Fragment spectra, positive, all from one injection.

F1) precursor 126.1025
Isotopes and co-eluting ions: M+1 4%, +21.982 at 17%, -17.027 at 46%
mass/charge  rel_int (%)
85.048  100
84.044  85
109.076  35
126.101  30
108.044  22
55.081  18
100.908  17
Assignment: C6H12N3+; most likely C6H11N3 as [M+H]+. No structure assigned. Retention time: 22.7 min. CE 40.

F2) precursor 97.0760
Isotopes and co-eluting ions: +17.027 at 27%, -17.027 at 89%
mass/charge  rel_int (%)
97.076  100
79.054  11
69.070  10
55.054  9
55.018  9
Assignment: C5H9N2+; most likely C5H8N2 as [M+H]+. No structure assigned. Retention time: 22.7 min. CE 40.

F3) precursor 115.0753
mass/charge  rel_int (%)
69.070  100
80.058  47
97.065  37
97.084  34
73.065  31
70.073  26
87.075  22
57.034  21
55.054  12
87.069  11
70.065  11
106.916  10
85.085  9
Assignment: Neutral losses: H2O to 97.065, C2H2O to 73.065, CH2O2 to 69.070. By mass alone: 97.065 C6H9O+, 73.065 C4H9O+, 70.065 C4H8N+, 69.070 C5H9+, 57.034 C3H5O+, 55.054 C4H7+. Formula: undetermined. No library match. The spectrum may be mixed. Retention time: 22.7 min. CE 40.

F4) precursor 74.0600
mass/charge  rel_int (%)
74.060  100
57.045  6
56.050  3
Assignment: C3H8NO+; most likely C3H7NO as [M+H]+. No structure assigned. Retention time: 22.7 min. CE 40.

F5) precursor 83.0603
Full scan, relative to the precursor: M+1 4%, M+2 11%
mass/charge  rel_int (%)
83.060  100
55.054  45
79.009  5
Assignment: Composition C4H7N2+; not identified further. A better scan would help confirm this. Retention time: 22.7 min. CE 40.

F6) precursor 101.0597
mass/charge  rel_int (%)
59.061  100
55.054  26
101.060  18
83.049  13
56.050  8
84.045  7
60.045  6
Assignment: Composition C5H9O2+; not identified further. A better scan would help confirm this. The spectrum may be mixed. Retention time: 22.7 min. CE 40.

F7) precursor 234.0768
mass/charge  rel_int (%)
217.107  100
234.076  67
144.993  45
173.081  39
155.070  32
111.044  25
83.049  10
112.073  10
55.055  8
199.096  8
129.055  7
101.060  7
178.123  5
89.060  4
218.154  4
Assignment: Best ion formula, uncertain: C7H17NNaO4S+. The spectrum may be mixed. Retention time: 22.7 min. CE 40.

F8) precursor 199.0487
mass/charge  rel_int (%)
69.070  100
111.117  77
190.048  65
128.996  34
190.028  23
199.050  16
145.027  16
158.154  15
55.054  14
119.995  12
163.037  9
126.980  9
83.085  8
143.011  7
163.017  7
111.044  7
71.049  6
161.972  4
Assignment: Formula: undetermined. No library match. The spectrum may be mixed. Retention time: 22.7 min. CE 40.

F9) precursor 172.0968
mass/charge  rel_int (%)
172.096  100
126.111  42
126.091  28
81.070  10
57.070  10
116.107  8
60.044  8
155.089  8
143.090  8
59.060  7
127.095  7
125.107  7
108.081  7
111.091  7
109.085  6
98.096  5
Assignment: Composition C8H14NO3+; not identified further. The spectrum may be mixed. Retention time: 22.7 min. CE 40.

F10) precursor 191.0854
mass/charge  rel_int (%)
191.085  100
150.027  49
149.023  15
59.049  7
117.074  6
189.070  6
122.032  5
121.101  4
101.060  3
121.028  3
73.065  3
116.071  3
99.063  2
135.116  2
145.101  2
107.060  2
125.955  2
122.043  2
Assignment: By mass alone: 116.071 C5H10NO2+, 101.060 C5H9O2+, 73.065 C4H9O+, 59.049 C3H7O+. Formula: undetermined. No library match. The spectrum may be mixed. Retention time: 22.7 min. CE 40.

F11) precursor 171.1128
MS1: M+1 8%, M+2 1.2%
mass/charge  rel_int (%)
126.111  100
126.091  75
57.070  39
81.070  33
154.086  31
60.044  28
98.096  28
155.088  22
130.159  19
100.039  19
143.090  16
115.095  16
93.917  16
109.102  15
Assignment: C8H15N2O2+; most likely C8H14N2O2 as [M+H]+. No structure assigned. Retention time: 22.7 min. CE 40.
Structure candidates for C8H14N2O2 [M+H]+, most likely first: Levetiracetam, CCC(C(N)=O)N1CCCC1=O: 0.24; none of these: 0.76
Annotated peaks: m/z 154.086 C8H12NO2+ (loss of NH3); m/z 126.091 C7H12NO+ (loss of CH3NO); m/z 100.039 C4H6NO2+ (loss of C4H9N); m/z 98.096 C6H12N+ (loss of C2H3NO2); m/z 81.070 C6H9+ (loss of C2H6N2O2); m/z 60.044 C2H6NO+ (loss of C6H9NO); m/z 57.070 C4H9+ (loss of C4H6N2O2)

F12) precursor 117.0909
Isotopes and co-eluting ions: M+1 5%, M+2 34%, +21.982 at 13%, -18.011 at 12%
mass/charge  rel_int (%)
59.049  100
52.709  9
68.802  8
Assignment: Composition C6H13O2+; not identified further. A better scan would help confirm this. Retention time: 22.8 min. CE 40.
Annotated peaks: m/z 59.049 C3H7O+ (loss of C3H6O)

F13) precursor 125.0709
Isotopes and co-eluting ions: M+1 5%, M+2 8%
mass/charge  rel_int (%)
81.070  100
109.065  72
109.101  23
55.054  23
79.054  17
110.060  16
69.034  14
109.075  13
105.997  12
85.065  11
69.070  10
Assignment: C6H9N2O+; most likely C6H8N2O as [M+H]+. No structure assigned. Retention time: 22.8 min. CE 40.

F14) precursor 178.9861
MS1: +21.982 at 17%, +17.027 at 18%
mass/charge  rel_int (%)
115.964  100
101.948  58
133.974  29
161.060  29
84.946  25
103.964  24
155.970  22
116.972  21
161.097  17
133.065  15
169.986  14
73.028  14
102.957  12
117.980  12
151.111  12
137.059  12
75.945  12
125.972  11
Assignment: Reads as inorganic or metal-containing ion. Retention time: 22.8 min. CE 40.

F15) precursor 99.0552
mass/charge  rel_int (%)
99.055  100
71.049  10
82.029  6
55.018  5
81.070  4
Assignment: Composition C4H7N2O+; not identified further. The spectrum may be mixed. Retention time: 22.8 min. CE 40.

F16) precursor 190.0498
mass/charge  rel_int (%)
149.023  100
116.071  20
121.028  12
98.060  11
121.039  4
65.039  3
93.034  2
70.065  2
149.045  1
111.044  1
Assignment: Best ion formula, uncertain: C10H8NO3+. The spectrum may be mixed. Retention time: 22.8 min. CE 40.
Annotated peaks: m/z 149.023 C8H5O3+ (loss of C2H3N); m/z 121.028 C7H5O2+ (loss of C3H3NO)

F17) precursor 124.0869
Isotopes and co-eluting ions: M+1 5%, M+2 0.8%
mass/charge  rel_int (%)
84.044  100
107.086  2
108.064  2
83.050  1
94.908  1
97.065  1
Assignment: Best ion formula, uncertain: C6H10N3+. Much of the strong signal is not assigned to this ion. Retention time: 22.8 min. CE 40.

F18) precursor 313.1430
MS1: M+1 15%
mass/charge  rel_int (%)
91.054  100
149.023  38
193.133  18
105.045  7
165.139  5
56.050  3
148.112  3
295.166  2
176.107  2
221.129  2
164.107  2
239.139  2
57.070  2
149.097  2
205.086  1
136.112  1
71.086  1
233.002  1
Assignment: By mass alone: 105.045 C6H5N2+, 91.054 C7H7+. Commonly read as 91.054 (benzyl or tropylium), though other structures fit. Formula: undetermined. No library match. Retention time: 22.8 min. CE 40.

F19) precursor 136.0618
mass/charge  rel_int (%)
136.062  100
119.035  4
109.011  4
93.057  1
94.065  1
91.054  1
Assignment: Composition C5H6N5+; not identified further. The spectrum may be mixed. Retention time: 22.8 min. CE 40.

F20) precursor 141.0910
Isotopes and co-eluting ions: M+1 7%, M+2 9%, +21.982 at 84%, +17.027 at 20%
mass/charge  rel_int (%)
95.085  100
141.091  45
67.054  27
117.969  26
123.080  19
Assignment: C8H13O2+; most likely C8H12O2 as [M+H]+. No structure assigned. Retention time: 22.8 min. CE 40.
Annotated peaks: m/z 141.091 precursor; m/z 123.080 C8H11O+ (loss of H2O); m/z 95.085 C7H11+ (loss of CH2O2); m/z 67.054 C5H7+ (loss of C3H6O2)

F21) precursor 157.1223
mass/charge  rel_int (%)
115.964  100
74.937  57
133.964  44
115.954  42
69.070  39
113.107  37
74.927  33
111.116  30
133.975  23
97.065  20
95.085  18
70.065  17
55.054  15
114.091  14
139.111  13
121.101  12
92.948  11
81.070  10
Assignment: Neutral losses: CH2O2 to 111.116. By mass alone: 114.091 C6H12NO+, 113.107 C6H13N2+, 111.116 C8H15+, 97.065 C6H9O+, 95.085 C7H11+, 81.070 C6H9+, 69.070 C5H9+, 55.054 C4H7+. Formula: undetermined. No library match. The spectrum may be mixed. Retention time: 22.8 min. CE 40.

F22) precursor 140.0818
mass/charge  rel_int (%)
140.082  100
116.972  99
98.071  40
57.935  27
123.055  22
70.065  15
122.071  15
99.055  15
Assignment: C6H10N3O+; most likely C6H9N3O as [M+H]+. No structure assigned. The spectrum may be mixed. Retention time: 22.8 min. CE 40.

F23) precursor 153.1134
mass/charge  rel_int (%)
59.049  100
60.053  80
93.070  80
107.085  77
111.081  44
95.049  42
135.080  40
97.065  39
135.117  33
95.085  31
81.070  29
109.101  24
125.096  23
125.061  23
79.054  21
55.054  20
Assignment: Composition C7H13N4+; not identified further. Another ion of the same compound would help confirm this. The spectrum may be mixed. Retention time: 22.8 min. CE 40.

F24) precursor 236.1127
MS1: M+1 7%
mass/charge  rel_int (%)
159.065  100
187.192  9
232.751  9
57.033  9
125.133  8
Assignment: Tentatively triacetin, CC(=O)OCC(COC(C)=O)OC(C)=O or a related isomer (C9H14O6, [M+NH4]+). Retention time: 22.8 min. CE 40.
Structure candidates for C9H14O6 [M+NH4]+, most likely first: triacetin, CC(=O)OCC(COC(C)=O)OC(C)=O: 0.48; none of these: 0.52
Annotated peaks: m/z 159.065 C7H11O4+ (loss of C2H7NO2); m/z 57.033 C3H5O+ (loss of C6H13NO5)

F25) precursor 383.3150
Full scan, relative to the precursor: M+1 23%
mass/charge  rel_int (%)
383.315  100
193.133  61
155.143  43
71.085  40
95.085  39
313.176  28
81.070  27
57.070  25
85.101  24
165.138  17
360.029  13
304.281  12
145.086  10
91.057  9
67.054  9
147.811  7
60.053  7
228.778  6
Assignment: Best ion formula, uncertain: C23H43O4+. Possibly formed in the source. Retention time: 22.8 min. CE 40.
Annotated peaks: m/z 383.315 precursor; m/z 155.143 C10H19O+; m/z 145.086 C7H13O3+; m/z 95.085 C7H11+; m/z 85.101 C6H13+; m/z 81.070 C6H9+; m/z 71.085 C5H11+; m/z 67.054 C5H7+; m/z 57.070 C4H9+

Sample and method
Mass spectrometer: Thermo Q Exactive HF-X Orbitrap
Method: data-dependent MS/MS, positive mode
Run type: pooled QC
This injection: material: Brain; chromatography: HILIC; SeQuant ZIC- pHILIC (150 x 2.1mm,5um)
Project: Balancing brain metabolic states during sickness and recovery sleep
